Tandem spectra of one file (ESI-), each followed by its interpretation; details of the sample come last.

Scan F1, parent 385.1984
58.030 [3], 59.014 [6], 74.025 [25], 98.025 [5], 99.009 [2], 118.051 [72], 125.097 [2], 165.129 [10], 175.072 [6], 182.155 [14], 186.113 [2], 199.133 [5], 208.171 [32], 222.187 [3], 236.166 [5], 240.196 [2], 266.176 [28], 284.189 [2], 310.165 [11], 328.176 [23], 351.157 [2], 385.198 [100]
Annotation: Low-mass fragments fit 165.129 C11H17O-, 118.051 C4H8NO3-, 98.025 C4H4NO2-, 74.025 C2H4NO2-, 59.014 C2H3O2-. Commonly read as 74.025 (glycinate), though other structures fit. Formula candidates: C18H29N2O7-, score 0.42. Collision energy 27.5.

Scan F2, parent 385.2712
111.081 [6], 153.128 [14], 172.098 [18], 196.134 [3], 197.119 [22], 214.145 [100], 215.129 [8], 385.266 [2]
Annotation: Formula candidates: C20H37N2O5-, score 0.84. The first would be C20H38N2O5 as [M-H]-. Assuming C20H37N2O5-: fragment formulas: 215.129 C11H19O4-, 214.145 C11H20NO3-, 197.119 C11H17O3-, 172.098 C8H14NO3-, 153.128 C10H17O-, 111.081 C7H11O-. Collision energy 27.5.

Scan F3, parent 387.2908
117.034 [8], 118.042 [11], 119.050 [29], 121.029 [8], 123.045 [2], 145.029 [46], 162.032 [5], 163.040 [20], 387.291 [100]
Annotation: Likely Hexadecyl 3-(4-hydroxyphenyl)prop-2-enoate, CCCCCCCCCCCCCCCCOC(=O)C=Cc1ccc(O)cc1 or a close isomer (C25H40O3, [M-H]-). Class: Cinnamic acids and derivatives. Collision energy 27.5.
Peak assignments: 387.291 C25H39O3- precursor | 163.040 C9H7O3- | 162.032 C9H6O3-• | 145.029 C9H5O2- | 123.045 C7H7O2- | 121.029 C7H5O2- | 119.050 C8H7O- | 118.042 C8H6O-• | 117.034 C8H5O-
Possible structures for C25H40O3 [M-H]- (probability): Hexadecyl 3-(4-hydroxyphenyl)prop-2-enoate, CCCCCCCCCCCCCCCCOC(=O)C=Cc1ccc(O)cc1 (0.72) | octyl 3-(4-octoxyphenyl)prop-2-enoate, CCCCCCCCOC(=O)C=Cc1ccc(OCCCCCCCC)cc1 (0.03) | something else (0.25)

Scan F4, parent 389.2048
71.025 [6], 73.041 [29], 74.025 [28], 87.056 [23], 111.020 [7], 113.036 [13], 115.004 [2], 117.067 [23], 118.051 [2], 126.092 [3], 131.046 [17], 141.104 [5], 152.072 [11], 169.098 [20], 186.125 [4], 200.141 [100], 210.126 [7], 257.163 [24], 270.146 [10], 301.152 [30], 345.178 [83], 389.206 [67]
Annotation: Losses from the precursor: C5H8O4 to 257.163. Low-mass fragments fit 169.098 C8H13N2O2-, 152.072 C8H10NO2-, 117.067 C4H9N2O2-, 113.036 C4H5N2O2-, 111.020 C4H3N2O2-, 87.056 C3H7N2O-, 74.025 C2H4NO2-, 73.041 C2H5N2O-, 71.025 C2H3N2O-. Commonly read as 74.025 (glycinate), though other structures fit. Formula candidates: C16H29N4O7-, score 0.13. Collision energy 27.5.

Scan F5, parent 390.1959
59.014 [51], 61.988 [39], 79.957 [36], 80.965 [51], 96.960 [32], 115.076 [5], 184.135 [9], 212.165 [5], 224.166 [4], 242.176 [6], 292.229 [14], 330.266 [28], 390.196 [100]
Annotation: Formula candidates: C18H32NO6S-, score 0.81. Assuming C18H32NO6S-: fragment formulas: 292.229 C18H30NO2-, 242.176 C13H24NO3-, 224.166 C13H22NO2-, 212.165 C12H22NO2-, 184.135 C10H18NO2-, 115.076 C6H11O2-, 96.960 HO4S-, 80.965 HO3S-, 59.014 C2H3O2-. Collision energy 27.5.

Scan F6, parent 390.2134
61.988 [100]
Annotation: Ion formula probably C18H32NO8-. Collision energy 27.5.

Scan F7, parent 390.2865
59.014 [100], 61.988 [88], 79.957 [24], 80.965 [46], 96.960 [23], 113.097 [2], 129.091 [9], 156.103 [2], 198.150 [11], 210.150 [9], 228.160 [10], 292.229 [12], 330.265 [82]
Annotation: Ion formula probably C20H40NO6-. Collision energy 27.5.
Peak assignments: 330.265 C18H36NO4- | 292.229 C18H30NO2- | 228.160 C12H22NO3- | 210.150 C12H20NO2- | 198.150 C11H20NO2- | 129.091 C7H13O2- | 59.014 C2H3O2-

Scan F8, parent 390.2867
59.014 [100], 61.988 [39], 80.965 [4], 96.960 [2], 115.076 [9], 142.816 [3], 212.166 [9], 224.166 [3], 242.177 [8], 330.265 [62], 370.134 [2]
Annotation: Ion formula probably C20H40NO6-. Collision energy 27.5.
Peak assignments: 330.265 C18H36NO4- | 242.177 C13H24NO3- | 212.166 C12H22NO2- | 115.076 C6H11O2- | 59.014 C2H3O2-

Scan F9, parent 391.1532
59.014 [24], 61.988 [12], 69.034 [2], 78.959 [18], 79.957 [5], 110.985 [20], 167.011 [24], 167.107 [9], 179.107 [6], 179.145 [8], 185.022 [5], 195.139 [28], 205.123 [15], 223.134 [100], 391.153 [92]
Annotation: Formula candidates: C17H28O8P-, score 0.68. Assuming C17H28O8P-: main product ions: 223.134 C13H19O3-, 205.123 C13H17O2-, 195.139 C12H19O2-, 185.022 C4H10O6P-, 179.145 C12H19O-, 179.107 C11H15O2-, 167.107 C10H15O2-, 167.011 C4H8O5P-, 110.985 CH4O4P-, 78.959 O3P-, 59.014 C2H3O2-. Collision energy 27.5.

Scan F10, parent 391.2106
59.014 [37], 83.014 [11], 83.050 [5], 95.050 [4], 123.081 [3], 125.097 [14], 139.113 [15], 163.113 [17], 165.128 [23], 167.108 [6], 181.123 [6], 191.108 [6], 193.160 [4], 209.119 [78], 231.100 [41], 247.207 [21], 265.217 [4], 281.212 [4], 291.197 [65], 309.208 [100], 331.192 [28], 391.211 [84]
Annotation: Low-mass fragments fit 139.113 C9H15O-, 125.097 C8H13O-, 83.050 C5H7O-, 83.014 C4H3O2-, 59.014 C2H3O2-. Collision energy 27.5.

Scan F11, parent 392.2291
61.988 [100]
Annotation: Ion formula probably C18H34NO8-. Collision energy 27.5.

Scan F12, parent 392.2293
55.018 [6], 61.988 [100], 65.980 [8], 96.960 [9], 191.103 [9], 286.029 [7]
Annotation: Formula candidates: C18H34NO8-, score 0.40. Collision energy 27.5.

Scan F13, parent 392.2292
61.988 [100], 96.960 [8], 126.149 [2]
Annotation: Ion formula probably C18H34NO8-. Collision energy 27.5.

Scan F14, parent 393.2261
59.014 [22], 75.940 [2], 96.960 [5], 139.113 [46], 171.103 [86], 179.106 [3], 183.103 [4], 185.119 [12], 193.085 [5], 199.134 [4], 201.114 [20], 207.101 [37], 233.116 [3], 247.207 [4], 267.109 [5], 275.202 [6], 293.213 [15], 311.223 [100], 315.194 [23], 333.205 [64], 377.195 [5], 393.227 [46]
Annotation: Losses from the precursor: C2H4O2 to 333.205. Low-mass fragments fit 171.103 C9H15O3-, 139.113 C9H15O-, 59.014 C2H3O2-. Collision energy 27.5.

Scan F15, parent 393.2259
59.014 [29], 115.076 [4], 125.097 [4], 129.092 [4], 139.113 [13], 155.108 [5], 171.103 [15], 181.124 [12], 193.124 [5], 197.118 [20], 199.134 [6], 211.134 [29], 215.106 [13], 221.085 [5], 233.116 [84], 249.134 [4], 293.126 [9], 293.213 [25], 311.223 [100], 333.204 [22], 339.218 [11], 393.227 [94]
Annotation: Low-mass fragments fit 171.103 C9H15O3-, 155.108 C9H15O2-, 139.113 C9H15O-, 59.014 C2H3O2-. Collision energy 27.5.

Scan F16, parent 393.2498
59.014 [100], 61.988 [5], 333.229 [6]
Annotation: Ion formula probably C19H37O8-. Collision energy 27.5.
Peak assignments: 333.229 C17H33O6- | 59.014 C2H3O2-

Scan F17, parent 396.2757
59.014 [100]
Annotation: Likely formula C22H39NO5 ([M-H]-, ion C22H38NO5-). Collision energy 27.5.
Peak assignments: 59.014 C2H3O2-

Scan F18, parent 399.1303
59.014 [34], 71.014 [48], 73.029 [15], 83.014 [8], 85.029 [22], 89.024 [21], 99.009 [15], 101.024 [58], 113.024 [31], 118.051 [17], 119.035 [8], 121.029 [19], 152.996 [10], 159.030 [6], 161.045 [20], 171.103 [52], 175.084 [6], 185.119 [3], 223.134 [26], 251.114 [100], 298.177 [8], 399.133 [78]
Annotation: Formula candidates: C18H23O10-, score 0.81. The first would be C18H24O10 as [M-H]-. Assuming C18H23O10-: peaks explained: 251.114 C10H19O7-, 223.134 C13H19O3-, 171.103 C9H15O3-, 161.045 C6H9O5-, 159.030 C6H7O5-, 121.029 C7H5O2-, 119.035 C4H7O4-, 113.024 C5H5O3-, 101.024 C4H5O3-, 99.009 C4H3O3-, 89.024 C3H5O3-, 85.029 C4H5O2-, 83.014 C4H3O2-, 73.029 C3H5O2-, 71.014 C3H3O2-, 59.014 C2H3O2-. Collision energy 27.5.

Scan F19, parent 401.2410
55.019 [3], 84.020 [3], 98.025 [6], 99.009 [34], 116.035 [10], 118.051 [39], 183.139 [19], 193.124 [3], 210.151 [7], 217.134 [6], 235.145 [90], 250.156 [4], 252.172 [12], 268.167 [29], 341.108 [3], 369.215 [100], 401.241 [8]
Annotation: Losses from the precursor: CH4O to 369.215. Low-mass fragments fit 118.051 C4H8NO3-, 116.035 C4H6NO3-, 99.009 C4H3O3-, 98.025 C4H4NO2-. Formula candidates: C18H33N4O6-, score 0.33. Collision energy 27.5.

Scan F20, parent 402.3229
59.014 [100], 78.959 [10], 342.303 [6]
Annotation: Likely formula C22H45NO5 ([M-H]-, ion C22H44NO5-). Collision energy 27.5.
Peak assignments: 342.303 C20H40NO3- | 59.014 C2H3O2-

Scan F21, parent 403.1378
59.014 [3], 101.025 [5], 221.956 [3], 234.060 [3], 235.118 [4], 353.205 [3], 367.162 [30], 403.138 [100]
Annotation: Losses from the precursor: HCl to 367.162. Low-mass fragments fit 101.025 C4H5O3-, 59.014 C2H3O2-. Collision energy 27.5.

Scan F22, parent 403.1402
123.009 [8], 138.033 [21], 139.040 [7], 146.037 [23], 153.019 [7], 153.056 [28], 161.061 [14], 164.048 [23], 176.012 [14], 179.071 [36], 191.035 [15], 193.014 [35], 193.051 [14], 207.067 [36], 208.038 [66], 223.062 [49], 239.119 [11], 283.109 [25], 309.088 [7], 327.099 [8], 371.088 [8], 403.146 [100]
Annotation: Low-mass fragments fit 139.040 C7H7O3-. Collision energy 27.5.

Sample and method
Species named by the depositors: Astragalus membranaceus
Acquired on: Q Exactive
Project: Reference metabolome of Astragalus membranaceus, several tissues, redundant spectra removed
